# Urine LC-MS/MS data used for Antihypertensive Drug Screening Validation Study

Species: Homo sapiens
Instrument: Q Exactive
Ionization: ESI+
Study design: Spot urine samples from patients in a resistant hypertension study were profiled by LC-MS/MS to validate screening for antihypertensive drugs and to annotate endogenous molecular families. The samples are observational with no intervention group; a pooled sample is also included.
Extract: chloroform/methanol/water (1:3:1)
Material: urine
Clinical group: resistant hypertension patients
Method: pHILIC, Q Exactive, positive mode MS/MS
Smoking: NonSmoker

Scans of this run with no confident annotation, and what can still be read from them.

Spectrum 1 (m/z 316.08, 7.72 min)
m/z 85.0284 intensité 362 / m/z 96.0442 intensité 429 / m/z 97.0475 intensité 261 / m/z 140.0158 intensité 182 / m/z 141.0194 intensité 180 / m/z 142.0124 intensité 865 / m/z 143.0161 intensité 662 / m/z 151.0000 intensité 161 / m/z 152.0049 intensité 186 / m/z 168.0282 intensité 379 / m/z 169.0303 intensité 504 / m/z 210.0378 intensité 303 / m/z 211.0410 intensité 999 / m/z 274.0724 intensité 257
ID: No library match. No formula scored well. Small ions: 96.0442 C5H6NO+, 85.0284 C4H5O2+.

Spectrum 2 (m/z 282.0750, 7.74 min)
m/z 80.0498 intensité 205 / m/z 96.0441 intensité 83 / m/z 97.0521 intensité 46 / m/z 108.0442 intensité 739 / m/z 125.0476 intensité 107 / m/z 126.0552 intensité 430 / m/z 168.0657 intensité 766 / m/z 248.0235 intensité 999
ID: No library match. No formula scored well. Small ions: 168.0657 C8H10NO3+, 126.0552 C6H8NO2+, 108.0442 C6H6NO+, 96.0441 C5H6NO+, 80.0498 C5H6N+.

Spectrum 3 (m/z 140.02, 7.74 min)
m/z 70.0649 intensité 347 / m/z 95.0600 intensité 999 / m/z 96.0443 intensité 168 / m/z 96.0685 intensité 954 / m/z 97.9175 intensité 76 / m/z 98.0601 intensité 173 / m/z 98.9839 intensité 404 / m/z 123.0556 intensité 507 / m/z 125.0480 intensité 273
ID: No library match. No formula scored well.
